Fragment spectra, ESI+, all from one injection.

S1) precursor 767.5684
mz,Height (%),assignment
184.0740,13,C9H12O4+•
395.2764,100,C21H40NaO5+
396.2822,27,
397.2828,4,
629.5502,2,
Call: Best ion formula, uncertain: C42H80NaO10+. This scan alone may not settle the call. RT 8.8 min.

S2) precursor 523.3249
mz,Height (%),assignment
181.0440,5,
365.2675,13,
381.3004,15,C23H41O4+
403.2804,9,C23H40NaO4+
463.3034,69,C25H44NaO6+
464.3038,19,
465.3070,5,
523.3243,100,C27H48NaO8+ (precursor)
Call: [M+Na]+ of C27H48O8; a weak lead is 2,3-diacetyloxypropyl 12-acetyloxyoctadecanoate, CCCCCCC(CCCCCCCCCCC(=O)OCC(COC(C)=O)OC(C)=O)OC(C)=O or something close to it. RT 9.2 min.
Possible structures for C27H48O8 [M+Na]+ (probability): 2,3-diacetyloxypropyl 12-acetyloxyoctadecanoate, CCCCCCC(CCCCCCCCCCC(=O)OCC(COC(C)=O)OC(C)=O)OC(C)=O: 0.37; 1,3-diacetyloxypropan-2-yl 12-acetyloxyoctadecanoate, CCCCCCC(CCCCCCCCCCC(=O)OC(COC(C)=O)COC(C)=O)OC(C)=O: 0.07; CCCCCCCC(CCCCCCCCCC(=O)OCC(COC(C)=O)OC(C)=O)OC(C)=O: 0.06; 2,3-diacetyloxypropyl 3-acetyloxyoctadecanoate, CCCCCCCCCCCCCCCC(CC(=O)OCC(COC(C)=O)OC(C)=O)OC(C)=O: 0.03; something else: 0.47

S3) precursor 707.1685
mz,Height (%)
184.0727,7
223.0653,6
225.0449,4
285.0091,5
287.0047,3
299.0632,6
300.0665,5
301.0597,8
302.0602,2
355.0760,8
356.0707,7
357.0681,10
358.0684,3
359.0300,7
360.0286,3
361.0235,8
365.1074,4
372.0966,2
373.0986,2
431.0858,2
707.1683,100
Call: Reads as siloxane background ion. This scan alone may not settle the call. RT 10.0 min.

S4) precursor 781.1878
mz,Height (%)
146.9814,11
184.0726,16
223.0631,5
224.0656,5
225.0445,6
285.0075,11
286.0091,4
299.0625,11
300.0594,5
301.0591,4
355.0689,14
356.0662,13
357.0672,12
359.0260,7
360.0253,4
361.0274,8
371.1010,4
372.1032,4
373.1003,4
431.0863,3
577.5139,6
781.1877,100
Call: Reads as siloxane background ion. This scan alone may not settle the call. RT 10.5 min.

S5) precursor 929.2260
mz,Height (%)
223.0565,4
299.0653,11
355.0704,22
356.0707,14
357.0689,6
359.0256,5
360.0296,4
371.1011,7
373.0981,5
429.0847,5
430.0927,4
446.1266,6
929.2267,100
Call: Reads as siloxane background ion. RT 11.4 min.

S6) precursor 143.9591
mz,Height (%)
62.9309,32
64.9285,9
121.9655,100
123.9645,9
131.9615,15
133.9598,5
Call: Reads as inorganic or metal-containing ion. RT 11.6 min.

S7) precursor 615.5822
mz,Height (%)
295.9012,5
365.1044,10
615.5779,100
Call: Ion formula C38H76N2NaO2+; adduct and structure open. Another ion of the same compound would help confirm this. RT 11.8 min.

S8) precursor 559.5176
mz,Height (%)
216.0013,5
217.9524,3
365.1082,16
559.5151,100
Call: Ion formula C34H68N2NaO2+; adduct and structure open. Another ion of the same compound would help confirm this. RT 11.9 min.

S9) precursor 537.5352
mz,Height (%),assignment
281.2953,16,C18H37N2+
282.2799,100,C18H36NO+
283.2819,20,
284.2819,3,
299.3055,18,C18H39N2O+
300.3110,5,
537.5341,4,C34H69N2O2+ (precursor)
Call: [M+H]+ of C34H68N2O2; a weak lead is N-[2-(hexadecanoylamino)ethyl]hexadecanamide, CCCCCCCCCCCCCCCC(=O)NCCNC(=O)CCCCCCCCCCCCCCC or something close to it. Class: Fatty Acyls. RT 11.9 min.
Possible structures for C34H68N2O2 [M+H]+ (probability): N-[2-(hexadecanoylamino)ethyl]hexadecanamide, CCCCCCCCCCCCCCCC(=O)NCCNC(=O)CCCCCCCCCCCCCCC: 0.68; something else: 0.32

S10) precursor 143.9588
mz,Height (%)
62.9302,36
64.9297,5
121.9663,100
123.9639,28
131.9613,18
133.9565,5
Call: Reads as inorganic or metal-containing ion. RT 12.1 min.

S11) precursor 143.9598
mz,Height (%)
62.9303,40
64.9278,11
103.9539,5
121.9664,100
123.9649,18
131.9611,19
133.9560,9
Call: Reads as inorganic or metal-containing ion. RT 12.8 min.

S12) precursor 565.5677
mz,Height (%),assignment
281.2950,18,C18H37N2+
282.2794,100,C18H36NO+
283.2837,19,
284.2832,3,
299.3074,16,C18H39N2O+
300.3113,4,
309.3258,14,C20H41N2+
310.3099,91,C20H40NO+
311.3146,28,
327.3347,21,
328.3444,6,
365.1046,11,
565.5618,8,C36H73N2O2+ (precursor)
Call: [M+H]+ of C36H72N2O2; a weak lead is N-[2-(hexadecanoylamino)ethyl]octadecanamide, CCCCCCCCCCCCCCCCCC(=O)NCCNC(=O)CCCCCCCCCCCCCCC or something close to it. Class: Fatty Acyls. RT 13.1 min.
Possible structures for C36H72N2O2 [M+H]+ (probability): N-[2-(hexadecanoylamino)ethyl]octadecanamide, CCCCCCCCCCCCCCCCCC(=O)NCCNC(=O)CCCCCCCCCCCCCCC: 0.63; something else: 0.37

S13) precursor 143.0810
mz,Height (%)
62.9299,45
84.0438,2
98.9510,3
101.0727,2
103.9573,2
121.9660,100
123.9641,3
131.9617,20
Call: Best ion formula, uncertain: C6H11N2O2+. Much of the strong signal is not assigned to this ion. RT 13.1 min.

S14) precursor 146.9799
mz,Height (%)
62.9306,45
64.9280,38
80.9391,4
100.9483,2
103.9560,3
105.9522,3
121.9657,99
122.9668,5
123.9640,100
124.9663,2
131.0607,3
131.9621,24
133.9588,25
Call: Reads as inorganic or metal-containing ion. RT 13.1 min.

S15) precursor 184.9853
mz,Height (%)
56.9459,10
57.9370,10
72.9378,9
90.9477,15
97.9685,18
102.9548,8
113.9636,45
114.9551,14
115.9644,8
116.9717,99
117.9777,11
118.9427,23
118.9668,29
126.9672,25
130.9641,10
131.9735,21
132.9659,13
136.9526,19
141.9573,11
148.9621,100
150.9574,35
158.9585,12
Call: Reads as inorganic or metal-containing ion. RT 13.3 min.

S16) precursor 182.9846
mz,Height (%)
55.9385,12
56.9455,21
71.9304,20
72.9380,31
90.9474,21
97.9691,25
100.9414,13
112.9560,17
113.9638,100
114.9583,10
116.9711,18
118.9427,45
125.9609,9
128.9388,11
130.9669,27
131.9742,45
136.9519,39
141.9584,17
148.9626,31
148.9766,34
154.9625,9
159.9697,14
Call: Reads as inorganic or metal-containing ion. RT 13.4 min.

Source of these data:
Source given for the study: food metagenome
Instrument: maXis
Sample metadata: method: C18 reversed-phase UHPLC, maXis Impact, positive mode; extract: ethanol; material: yogurt
Title: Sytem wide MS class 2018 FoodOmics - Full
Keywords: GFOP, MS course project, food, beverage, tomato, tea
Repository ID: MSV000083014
